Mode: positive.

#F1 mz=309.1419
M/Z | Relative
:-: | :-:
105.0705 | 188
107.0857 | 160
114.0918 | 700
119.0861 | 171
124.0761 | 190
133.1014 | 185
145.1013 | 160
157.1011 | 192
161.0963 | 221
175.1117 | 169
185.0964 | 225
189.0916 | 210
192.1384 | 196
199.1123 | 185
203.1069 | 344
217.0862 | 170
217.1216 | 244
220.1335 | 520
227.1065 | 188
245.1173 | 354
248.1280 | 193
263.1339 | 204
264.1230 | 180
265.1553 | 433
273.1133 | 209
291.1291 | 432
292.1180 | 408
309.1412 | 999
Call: Probably not a sample metabolite as such: calcium adduct ion, CaC10H27N3O3S+. Estimated probability 0.52. Eluted at 3.3 min.

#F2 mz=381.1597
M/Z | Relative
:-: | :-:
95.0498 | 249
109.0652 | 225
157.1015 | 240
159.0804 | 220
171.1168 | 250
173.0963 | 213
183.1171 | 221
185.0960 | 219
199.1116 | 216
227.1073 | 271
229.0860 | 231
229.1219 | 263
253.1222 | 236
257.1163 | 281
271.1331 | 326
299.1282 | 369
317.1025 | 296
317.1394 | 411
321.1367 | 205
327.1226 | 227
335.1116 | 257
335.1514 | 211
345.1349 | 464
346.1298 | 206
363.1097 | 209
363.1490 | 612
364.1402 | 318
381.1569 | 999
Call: Probably not a sample metabolite as such: calcium adduct ion, CaC13H31N3O5S+. Estimated probability 0.74. Eluted at 3.2 min.

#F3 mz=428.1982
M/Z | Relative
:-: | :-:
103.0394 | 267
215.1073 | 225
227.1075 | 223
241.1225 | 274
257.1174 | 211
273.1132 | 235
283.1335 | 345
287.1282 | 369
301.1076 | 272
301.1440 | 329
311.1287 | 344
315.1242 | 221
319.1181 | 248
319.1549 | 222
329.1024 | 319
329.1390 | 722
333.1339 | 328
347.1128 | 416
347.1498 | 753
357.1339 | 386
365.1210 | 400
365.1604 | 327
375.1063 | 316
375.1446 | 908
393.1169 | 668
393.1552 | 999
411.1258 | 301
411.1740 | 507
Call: Probably not a sample metabolite as such: calcium adduct ion, CaC14H36N4O6S+. Estimated probability 0.60. Eluted at 3.4 min.

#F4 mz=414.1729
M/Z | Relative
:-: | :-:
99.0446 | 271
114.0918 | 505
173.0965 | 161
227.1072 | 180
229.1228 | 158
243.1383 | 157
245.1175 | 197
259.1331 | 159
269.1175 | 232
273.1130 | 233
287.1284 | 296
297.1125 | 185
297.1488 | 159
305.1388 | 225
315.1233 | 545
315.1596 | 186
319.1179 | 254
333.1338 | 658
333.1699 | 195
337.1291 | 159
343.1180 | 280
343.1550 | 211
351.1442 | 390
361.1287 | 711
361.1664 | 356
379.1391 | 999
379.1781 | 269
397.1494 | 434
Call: Likely metal adduct ion. Estimated probability 0.71. Eluted at 3.4 min.

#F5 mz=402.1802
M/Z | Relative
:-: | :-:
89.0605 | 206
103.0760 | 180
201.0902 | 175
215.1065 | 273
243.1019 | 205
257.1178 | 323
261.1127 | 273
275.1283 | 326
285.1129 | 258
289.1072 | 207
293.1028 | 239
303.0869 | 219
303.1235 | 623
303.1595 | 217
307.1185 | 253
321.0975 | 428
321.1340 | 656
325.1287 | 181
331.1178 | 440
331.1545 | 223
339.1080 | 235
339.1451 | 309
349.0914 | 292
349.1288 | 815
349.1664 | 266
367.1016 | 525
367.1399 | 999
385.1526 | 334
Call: Likely metal adduct ion. Estimated probability 0.85. Eluted at 3.2 min.

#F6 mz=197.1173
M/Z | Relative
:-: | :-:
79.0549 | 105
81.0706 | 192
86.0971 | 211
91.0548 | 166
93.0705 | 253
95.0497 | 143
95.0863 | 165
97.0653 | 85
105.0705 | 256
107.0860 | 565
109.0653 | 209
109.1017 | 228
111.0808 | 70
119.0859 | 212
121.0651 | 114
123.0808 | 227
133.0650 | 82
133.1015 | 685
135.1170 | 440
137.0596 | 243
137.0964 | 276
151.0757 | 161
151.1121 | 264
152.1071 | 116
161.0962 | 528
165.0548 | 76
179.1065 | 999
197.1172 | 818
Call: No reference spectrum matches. No formula scored well. Precursor loses H2O to 179.1065, 2 H2O to 161.0962, C2H4O2 to 137.0964, CH2O2 + H2O to 133.1015. Small ions: 135.1170 C10H15+, 133.1015 C10H13+, 123.0808 C8H11O+, 119.0859 C9H11+, 111.0808 C7H11O+, 109.1017 C8H13+, 109.0653 C7H9O+, 107.0860 C8H11+, 105.0705 C8H9+, 97.0653 C6H9O+, 95.0863 C7H11+, 95.0497 C6H7O+, 93.0705 C7H9+, 91.0548 C7H7+, 86.0971 C5H12N+, 81.0706 C6H9+, 79.0549 C6H7+. Often a marker: 91.0548 (benzyl or tropylium), 86.0971 (leucine or isoleucine immonium); isomers are possible. Eluted at 3.4 min.

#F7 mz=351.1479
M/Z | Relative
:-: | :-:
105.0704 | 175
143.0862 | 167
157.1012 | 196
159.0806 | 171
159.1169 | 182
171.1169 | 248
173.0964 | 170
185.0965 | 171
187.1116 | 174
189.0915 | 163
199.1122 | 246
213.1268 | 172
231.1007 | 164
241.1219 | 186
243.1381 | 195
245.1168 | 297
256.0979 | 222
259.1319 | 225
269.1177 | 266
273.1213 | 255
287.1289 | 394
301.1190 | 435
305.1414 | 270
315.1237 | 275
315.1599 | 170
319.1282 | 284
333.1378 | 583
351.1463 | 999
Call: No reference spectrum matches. Tentative formulas, best first: C17H24N2O4P+ 0.43. Precursor loses H2O to 333.1378. Small ions: 171.1169 C13H15+, 159.1169 C12H15+, 157.1012 C12H13+, 143.0862 C11H11+, 105.0704 C8H9+. Eluted at 3.3 min.

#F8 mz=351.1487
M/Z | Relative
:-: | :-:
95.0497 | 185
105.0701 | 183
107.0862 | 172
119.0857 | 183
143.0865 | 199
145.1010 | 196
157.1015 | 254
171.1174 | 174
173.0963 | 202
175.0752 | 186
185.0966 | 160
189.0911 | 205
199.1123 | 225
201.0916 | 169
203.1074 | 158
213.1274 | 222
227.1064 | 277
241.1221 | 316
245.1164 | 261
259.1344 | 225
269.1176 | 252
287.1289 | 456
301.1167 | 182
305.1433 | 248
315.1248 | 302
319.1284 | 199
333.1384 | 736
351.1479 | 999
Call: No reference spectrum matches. Tentative formulas, best first: C16H23N4O3S+ 0.64. Top candidate: [M+H]+ of C16H22N4O3S. Under C16H23N4O3S+: assigned ions: 333.1384 C16H21N4O2S+, 305.1433 C15H21N4OS+, 203.1074 C13H15O2+, 201.0916 C13H13O2+, 199.1123 C14H15O+, 189.0911 C12H13O2+, 185.0966 C13H13O+, 175.0752 C11H11O2+, 173.0963 C12H13O+, 171.1174 C13H15+, 157.1015 C12H13+, 145.1010 C11H13+, 143.0865 C11H11+, 119.0857 C9H11+, 107.0862 C8H11+, 105.0701 C8H9+, 95.0497 C6H7O+. Precursor loses H2O to 333.1384, CH2O2 to 305.1433. Eluted at 3.2 min.

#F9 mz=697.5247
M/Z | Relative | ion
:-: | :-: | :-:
83.9595 | 18 | 
85.0576 | 19 | 
96.0815 | 26 | C6H10N+
100.1128 | 183 | C6H14N+
111.0448 | 26 | C6H7O2+
114.0917 | 139 | C6H12NO+
170.1183 | 27 | C9H16NO2+
182.1545 | 86 | C11H20NO+
209.1655 | 196 | C12H21N2O+
210.1490 | 184 | C12H20NO2+
224.0249 | 20 | 
226.1920 | 47 | C12H24N3O+
227.1760 | 47 | C12H23N2O2+
228.1600 | 102 | C12H22NO3+
245.1873 | 22 | C12H25N2O3+
292.2074 | 22 | C21H26N+
322.2491 | 51 | 
336.2311 | 29 | 
341.2475 | 28 | 
343.3073 | 23 | C18H39N4O2+
358.2710 | 30 | C18H36N3O4+
434.0312 | 22 | 
435.3333 | 24 | 
453.3455 | 58 | C24H45N4O4+
471.3551 | 61 | C24H47N4O5+
584.4402 | 27 | C30H58N5O6+
679.5118 | 41 | C36H67N6O6+ (loss of H2O)
697.5232 | 999 | C36H69N6O7+ precursor
Call: C36H69N6O7+; most likely C36H68N6O7 as [M+H]+. No structure assigned. Estimated probability 0.75. Eluted at 3.2 min.
Chance of each structure for C36H68N6O7 [M+H]+: NCCCCCC(=O)NCCCCCC(=O)NCCCCCC(=O)NCCCCCC(=O)NCCCCCC(=O)NCCCCCC(=O)O 27%; NCCCCCCNC(=O)CCCCC(=O)NCCCCCCNC(=O)CCCCC(=O)NCCCCCCNC(=O)CCCCC(=O)O 5%; something else 68%

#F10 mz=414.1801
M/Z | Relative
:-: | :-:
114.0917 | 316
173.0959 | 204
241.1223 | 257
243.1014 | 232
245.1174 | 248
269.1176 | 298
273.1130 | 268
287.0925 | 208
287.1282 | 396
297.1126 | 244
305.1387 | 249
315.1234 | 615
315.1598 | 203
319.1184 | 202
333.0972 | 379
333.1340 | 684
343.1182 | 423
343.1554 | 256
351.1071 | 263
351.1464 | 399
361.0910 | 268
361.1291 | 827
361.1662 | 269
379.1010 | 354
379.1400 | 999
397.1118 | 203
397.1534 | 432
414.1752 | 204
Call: Likely metal adduct ion. Estimated probability 0.75. Eluted at 3.2 min.

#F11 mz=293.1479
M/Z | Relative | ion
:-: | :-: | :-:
105.0705 | 124 | C8H9+
119.0861 | 124 | C9H11+
124.0759 | 165 | C7H10NO+
133.1018 | 124 | C10H13+
138.0915 | 195 | C8H12NO+
145.1017 | 126 | C11H13+
152.0709 | 202 | C8H10NO2+
159.0806 | 133 | C11H11O+
159.1170 | 151 | C12H15+
161.0965 | 141 | C11H13O+
173.0968 | 144 | C12H13O+
187.1122 | 192 | C13H15O+
201.0906 | 148 | 
202.1228 | 250 | C13H16NO+ (loss of C2H5NO3)
203.1075 | 112 | C13H15O2+ (loss of C2H6N2O2)
204.1389 | 133 | C13H18NO+ (loss of C2H3NO3)
215.1071 | 114 | C14H15O2+ (loss of CH6N2O2)
220.1338 | 318 | C13H18NO2+ (loss of C2H3NO2)
229.0859 | 139 | C14H13O3+ (loss of CH8N2O)
229.1205 | 189 | 
230.1183 | 188 | C14H16NO2+ (loss of CH5NO2)
247.1427 | 144 | 
248.1289 | 352 | C14H18NO3+ (loss of CH3NO)
258.1120 | 114 | 
264.1232 | 294 | C14H18NO4+ (loss of CH3N)
275.1370 | 398 | 
276.1220 | 275 | 
293.1492 | 999 | C15H21N2O4+ precursor
Call: Tentative composition C15H21N2O4+. Estimated probability 0.84. Eluted at 3.2 min.

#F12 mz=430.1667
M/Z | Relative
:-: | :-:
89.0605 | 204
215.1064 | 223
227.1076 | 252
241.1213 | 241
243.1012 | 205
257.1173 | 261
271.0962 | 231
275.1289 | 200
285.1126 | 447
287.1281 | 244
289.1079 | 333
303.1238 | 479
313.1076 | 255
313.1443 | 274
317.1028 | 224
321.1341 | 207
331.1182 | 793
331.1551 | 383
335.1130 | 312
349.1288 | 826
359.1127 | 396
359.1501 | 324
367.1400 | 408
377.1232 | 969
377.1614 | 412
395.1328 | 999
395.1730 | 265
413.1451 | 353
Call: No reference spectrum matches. No formula scored well. Small ions: 89.0605 C4H9O2+. Often a marker: 89.0605 (polyethylene glycol unit); isomers are possible. Eluted at 3.2 min.

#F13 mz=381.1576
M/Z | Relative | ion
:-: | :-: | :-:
109.0654 | 332 | C7H9O+
145.1009 | 319 | C11H13+
157.1013 | 362 | C12H13+
159.1177 | 310 | C12H15+
171.1171 | 346 | C13H15+
173.0963 | 315 | C12H13O+
183.1166 | 295 | 
189.0919 | 300 | C12H13O2+
201.0915 | 330 | C13H13O2+
211.1116 | 290 | C15H15O+
215.1067 | 413 | C14H15O2+
229.1222 | 473 | 
243.1383 | 372 | C16H19O2+
253.1220 | 344 | 
257.1174 | 393 | C16H17O3+
271.1334 | 532 | C17H19O3+
275.1281 | 285 | C16H19O4+
299.1292 | 566 | C18H19O4+ (loss of CH6O4)
303.1241 | 325 | C17H19O5+ (loss of C2H6O3)
317.1396 | 668 | C18H21O5+ (loss of CH2O2 + H2O)
327.1231 | 340 | C19H19O5+ (loss of 3 H2O)
335.1504 | 372 | C18H23O6+ (loss of CH2O2)
345.1341 | 658 | C19H21O6+ (loss of 2 H2O)
345.1714 | 319 | 
349.1381 | 355 | 
363.1462 | 835 | C19H23O7+ (loss of H2O)
364.1443 | 285 | 
381.1554 | 999 | C19H25O8+ precursor
Call: Tentative composition C19H25O8+. Estimated probability 0.80. Eluted at 3.4 min.

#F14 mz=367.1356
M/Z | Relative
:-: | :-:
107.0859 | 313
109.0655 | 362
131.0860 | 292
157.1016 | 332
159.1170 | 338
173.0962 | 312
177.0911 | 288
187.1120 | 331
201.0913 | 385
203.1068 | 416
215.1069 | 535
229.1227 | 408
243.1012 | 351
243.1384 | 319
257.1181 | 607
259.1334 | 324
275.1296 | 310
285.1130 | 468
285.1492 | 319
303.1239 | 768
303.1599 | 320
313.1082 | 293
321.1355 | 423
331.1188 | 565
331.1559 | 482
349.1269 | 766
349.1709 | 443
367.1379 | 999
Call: Probably not a sample metabolite as such: calcium adduct ion, CaC16H27N2O3S+. Estimated probability 0.53. Eluted at 3.3 min.

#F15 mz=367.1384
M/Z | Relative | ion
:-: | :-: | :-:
105.0707 | 229 | C8H9+
123.0805 | 216 | C8H11O+
157.1017 | 322 | C12H13+
159.1174 | 242 | C12H15+
171.1171 | 248 | C13H15+
173.0968 | 311 | C12H13O+
189.0906 | 220 | 
197.0967 | 226 | C14H13O+
201.0915 | 270 | C13H13O2+
211.1120 | 230 | C15H15O+
213.1278 | 227 | C15H17O+
215.1071 | 339 | C14H15O2+
229.0856 | 219 | 
229.1225 | 322 | C15H17O2+
241.1222 | 227 | C16H17O2+
243.1019 | 295 | C15H15O3+
243.1384 | 246 | C16H19O2+
257.1171 | 378 | 
261.1141 | 222 | C15H17O4+
275.1296 | 324 | C16H19O4+ (loss of C2H4O4)
285.1141 | 365 | C17H17O4+ (loss of CH6O4)
303.1248 | 565 | C17H19O5+ (loss of CH2O2 + H2O)
321.1375 | 301 | 
331.1202 | 425 | C18H19O6+ (loss of 2 H2O)
331.1562 | 297 | 
349.1315 | 621 | 
349.1704 | 249 | 
367.1408 | 999 | C18H23O8+ precursor
Call: C18H23O8+; most likely C18H22O8 as [M+H]+. No structure assigned. Estimated probability 0.86. Eluted at 3.3 min.

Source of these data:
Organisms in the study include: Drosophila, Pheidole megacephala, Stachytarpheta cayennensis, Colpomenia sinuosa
Instrument: Q Exactive
Material: seawater dissolved organic matter
Method: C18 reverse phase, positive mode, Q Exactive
Latitude and longitude as deposited: 21.64 N, 158.07 W
Extract: methanol (100%)
Study: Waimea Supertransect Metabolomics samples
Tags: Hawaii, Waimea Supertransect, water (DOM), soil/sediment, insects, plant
